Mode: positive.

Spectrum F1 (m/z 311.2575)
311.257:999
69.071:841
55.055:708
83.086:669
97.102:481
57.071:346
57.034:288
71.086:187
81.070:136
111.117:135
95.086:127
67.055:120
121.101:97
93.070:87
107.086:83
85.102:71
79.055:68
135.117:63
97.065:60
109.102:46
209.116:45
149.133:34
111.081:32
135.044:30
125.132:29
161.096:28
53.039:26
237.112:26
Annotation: A weak lead: MG 16:1, C19H36O4, [M+H-H2O]+. CE 27.5.
Peak assignments: 55.055 C4H7+; 57.034 C3H5O+; 57.071 C4H9+; 67.055 C5H7+; 69.071 C5H9+; 71.086 C5H11+; 79.055 C6H7+; 81.070 C6H9+; 83.086 C6H11+; 85.102 C6H13+; 93.070 C7H9+; 95.086 C7H11+; 97.065 C6H9O+; 97.102 C7H13+; 107.086 C8H11+; 109.102 C8H13+; 111.117 C8H15+; 121.101 C9H13+; 135.117 C10H15+; 149.133 C11H17+; 311.257 precursor

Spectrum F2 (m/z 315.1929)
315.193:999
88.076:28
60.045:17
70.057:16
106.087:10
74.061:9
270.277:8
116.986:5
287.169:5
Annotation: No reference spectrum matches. No confident formula. By mass alone: 106.087 C4H12NO2+, 88.076 C4H10NO+, 74.061 C3H8NO+, 60.045 C2H6NO+. CE 27.5.

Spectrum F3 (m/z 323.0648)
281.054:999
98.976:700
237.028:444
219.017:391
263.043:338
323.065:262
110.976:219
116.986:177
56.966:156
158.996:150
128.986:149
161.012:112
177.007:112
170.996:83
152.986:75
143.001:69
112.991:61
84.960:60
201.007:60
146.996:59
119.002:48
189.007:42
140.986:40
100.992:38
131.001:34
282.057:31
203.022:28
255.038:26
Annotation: Probably not a sample metabolite as such: calcium adduct ion, CaC10H19O9+. CE 27.5.

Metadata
Study organism: Aconitum carmichaelii
Mass spectrometer: Q Exactive
Project: Reference metabolome of Aconitum carmichaelii, several tissues, redundant spectra removed
